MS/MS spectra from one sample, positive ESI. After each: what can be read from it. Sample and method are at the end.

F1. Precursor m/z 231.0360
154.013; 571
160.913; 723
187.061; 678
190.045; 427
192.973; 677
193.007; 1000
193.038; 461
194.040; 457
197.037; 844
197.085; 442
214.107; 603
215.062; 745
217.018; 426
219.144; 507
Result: No annotation. Retention 2.9 min.

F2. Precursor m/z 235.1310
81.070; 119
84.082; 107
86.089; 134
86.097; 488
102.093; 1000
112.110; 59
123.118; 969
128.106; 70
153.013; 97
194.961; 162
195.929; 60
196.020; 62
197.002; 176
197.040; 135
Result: By mass alone: 123.118 C9H15+, 86.097 C5H12N+, 81.070 C6H9+. Retention 2.7 min.

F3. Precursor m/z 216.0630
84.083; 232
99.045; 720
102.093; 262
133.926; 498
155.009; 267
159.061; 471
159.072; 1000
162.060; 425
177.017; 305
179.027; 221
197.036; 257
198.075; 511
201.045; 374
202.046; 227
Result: By mass alone: 99.045 C5H7O2+. Retention 2.8 min.

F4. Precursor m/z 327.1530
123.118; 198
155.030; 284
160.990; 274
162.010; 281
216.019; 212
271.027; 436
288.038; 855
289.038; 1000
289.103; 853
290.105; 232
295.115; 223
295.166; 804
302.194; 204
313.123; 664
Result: Composition C19H23N2OS+; not identified further. This scan alone may not settle the call. Some main peaks are unassigned, so the spectrum may be mixed. Retention 3.1 min.

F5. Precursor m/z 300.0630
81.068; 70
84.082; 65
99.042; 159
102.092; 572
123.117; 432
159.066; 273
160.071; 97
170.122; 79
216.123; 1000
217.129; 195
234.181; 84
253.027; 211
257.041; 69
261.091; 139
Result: By mass alone: 84.082 C5H10N+. Retention 3.0 min.

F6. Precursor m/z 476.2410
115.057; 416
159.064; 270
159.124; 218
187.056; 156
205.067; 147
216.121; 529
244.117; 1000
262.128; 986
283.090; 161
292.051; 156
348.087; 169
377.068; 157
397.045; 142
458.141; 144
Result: By mass alone: 159.124 C6H15N4O+. Retention 3.1 min.

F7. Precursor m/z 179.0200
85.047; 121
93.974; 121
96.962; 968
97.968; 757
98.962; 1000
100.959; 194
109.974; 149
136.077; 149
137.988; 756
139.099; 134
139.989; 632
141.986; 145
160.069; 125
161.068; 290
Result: Reads as inorganic or metal-containing ion. Retention 2.9 min.

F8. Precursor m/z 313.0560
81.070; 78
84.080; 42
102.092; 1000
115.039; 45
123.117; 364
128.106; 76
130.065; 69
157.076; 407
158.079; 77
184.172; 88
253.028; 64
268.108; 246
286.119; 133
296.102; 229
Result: By mass alone: 102.092 C5H12NO+, 81.070 C6H9+. Retention 3.0 min.

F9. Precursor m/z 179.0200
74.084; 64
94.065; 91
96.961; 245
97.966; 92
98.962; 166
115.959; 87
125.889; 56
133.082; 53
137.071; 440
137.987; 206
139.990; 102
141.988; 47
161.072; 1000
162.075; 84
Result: Reads as inorganic or metal-containing ion. This scan alone may not settle the call. Retention 2.9 min.

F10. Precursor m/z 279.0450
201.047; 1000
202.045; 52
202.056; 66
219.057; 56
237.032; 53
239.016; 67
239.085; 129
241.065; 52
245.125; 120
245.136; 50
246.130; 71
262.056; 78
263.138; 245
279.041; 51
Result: Ranked ion formulas (unconfirmed): C12H11N2O4S+ (score 0.15, explains 39%). Retention 3.1 min.

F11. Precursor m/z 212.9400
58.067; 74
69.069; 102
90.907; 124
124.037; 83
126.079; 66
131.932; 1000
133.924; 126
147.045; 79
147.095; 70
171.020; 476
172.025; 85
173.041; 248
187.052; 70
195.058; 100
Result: Unknown. Retention 2.7 min.

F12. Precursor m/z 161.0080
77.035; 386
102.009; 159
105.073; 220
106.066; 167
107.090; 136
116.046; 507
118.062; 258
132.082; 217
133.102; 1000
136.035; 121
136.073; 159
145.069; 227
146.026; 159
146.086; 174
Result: Unknown. Retention 2.9 min.

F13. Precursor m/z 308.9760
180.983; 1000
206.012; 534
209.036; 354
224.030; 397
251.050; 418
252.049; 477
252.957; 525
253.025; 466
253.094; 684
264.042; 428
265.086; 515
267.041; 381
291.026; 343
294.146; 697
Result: Unknown. Retention 2.7 min.

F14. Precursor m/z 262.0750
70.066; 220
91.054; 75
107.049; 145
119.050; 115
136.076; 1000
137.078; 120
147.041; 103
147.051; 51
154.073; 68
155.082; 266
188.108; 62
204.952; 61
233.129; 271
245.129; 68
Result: Ranked ion formulas (unconfirmed): C13H13ClN3O+ (score 0.22, explains 41%). By mass alone: 136.076 C8H10NO+, 91.054 C7H7+, 70.066 C4H8N+. Retention 2.9 min.

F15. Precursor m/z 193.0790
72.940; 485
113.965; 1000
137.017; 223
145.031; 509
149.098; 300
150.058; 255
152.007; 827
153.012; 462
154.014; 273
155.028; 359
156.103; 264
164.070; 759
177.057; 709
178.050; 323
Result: Precursor loses C4H8 to 137.017. Retention 3.0 min.

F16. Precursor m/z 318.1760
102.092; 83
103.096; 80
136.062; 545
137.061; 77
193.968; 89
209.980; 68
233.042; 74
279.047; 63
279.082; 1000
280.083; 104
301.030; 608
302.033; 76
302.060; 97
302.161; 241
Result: By mass alone: 136.062 C5H6N5+, 102.092 C5H12NO+. Retention 3.0 min.

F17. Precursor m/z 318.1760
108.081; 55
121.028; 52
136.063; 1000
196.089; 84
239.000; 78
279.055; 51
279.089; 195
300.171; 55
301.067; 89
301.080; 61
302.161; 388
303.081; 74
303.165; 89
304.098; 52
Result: By mass alone: 108.081 C7H10N+. Retention 3.0 min.

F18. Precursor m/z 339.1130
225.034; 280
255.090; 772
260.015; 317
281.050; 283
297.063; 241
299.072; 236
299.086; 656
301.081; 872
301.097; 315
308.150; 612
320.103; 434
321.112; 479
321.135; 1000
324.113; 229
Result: Unassigned. Retention 2.8 min.

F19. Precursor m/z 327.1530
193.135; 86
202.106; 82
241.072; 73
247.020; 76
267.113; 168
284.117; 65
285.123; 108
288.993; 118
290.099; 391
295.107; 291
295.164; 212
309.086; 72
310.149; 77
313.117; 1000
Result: Composition C19H23N2OS+; not identified further. This scan alone may not settle the call. Some main peaks are unassigned, so the spectrum may be mixed. Retention 3.1 min.

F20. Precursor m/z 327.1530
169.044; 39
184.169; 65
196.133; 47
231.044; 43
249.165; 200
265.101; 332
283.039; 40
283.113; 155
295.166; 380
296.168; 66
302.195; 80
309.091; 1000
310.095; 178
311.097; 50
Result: Composition C19H23N2OS+; not identified further. Some main peaks are unassigned, so the spectrum may be mixed. Retention 3.0 min.

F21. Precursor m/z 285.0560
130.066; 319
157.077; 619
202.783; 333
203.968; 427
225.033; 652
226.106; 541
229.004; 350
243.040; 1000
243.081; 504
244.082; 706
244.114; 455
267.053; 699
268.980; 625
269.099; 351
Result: By mass alone: 157.077 C10H9N2+, 130.066 C9H8N+. Retention 3.0 min.

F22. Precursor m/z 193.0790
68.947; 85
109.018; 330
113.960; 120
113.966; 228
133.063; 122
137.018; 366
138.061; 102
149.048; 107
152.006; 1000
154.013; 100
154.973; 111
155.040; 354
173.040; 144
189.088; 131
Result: Not annotated. Retention 3.0 min.

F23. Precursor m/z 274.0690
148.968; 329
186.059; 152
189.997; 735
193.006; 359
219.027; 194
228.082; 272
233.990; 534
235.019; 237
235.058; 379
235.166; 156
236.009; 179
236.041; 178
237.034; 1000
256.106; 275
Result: No annotation. Retention 3.0 min.

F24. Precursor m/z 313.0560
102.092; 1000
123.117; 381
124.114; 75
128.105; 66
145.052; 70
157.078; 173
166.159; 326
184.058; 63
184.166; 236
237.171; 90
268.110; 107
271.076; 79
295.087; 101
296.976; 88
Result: By mass alone: 102.092 C5H12NO+. Retention 3.0 min.

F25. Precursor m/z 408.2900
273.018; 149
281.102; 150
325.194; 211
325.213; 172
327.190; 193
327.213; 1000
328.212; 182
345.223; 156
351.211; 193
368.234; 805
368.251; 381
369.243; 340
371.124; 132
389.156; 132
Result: Ion formula probably C27H38NO2+. Some main peaks are unassigned, so the spectrum may be mixed. Retention 2.7 min.

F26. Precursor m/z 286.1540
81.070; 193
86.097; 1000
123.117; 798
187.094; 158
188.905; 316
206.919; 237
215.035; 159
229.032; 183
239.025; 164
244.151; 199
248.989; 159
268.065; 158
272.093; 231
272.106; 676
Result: By mass alone: 123.117 C9H15+, 81.070 C6H9+. Retention 2.7 min.

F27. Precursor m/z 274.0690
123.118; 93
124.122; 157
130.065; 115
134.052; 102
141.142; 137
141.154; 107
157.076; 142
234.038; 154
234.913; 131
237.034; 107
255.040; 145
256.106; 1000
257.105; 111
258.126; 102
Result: By mass alone: 130.065 C9H8N+. Retention 3.0 min.

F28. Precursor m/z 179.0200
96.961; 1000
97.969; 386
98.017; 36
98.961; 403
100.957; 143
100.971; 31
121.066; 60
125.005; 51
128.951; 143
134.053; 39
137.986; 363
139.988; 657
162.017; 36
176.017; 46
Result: Reads as inorganic or metal-containing ion. Retention 2.9 min.

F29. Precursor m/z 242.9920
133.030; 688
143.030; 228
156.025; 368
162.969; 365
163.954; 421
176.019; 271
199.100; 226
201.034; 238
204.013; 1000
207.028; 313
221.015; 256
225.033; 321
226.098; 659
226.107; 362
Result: Not annotated. Retention 2.9 min.

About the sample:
Source: Lecanicillium psalliotae
MS platform: Xevo TQ MS
Medium: white rice
Strain: H35
Dataset: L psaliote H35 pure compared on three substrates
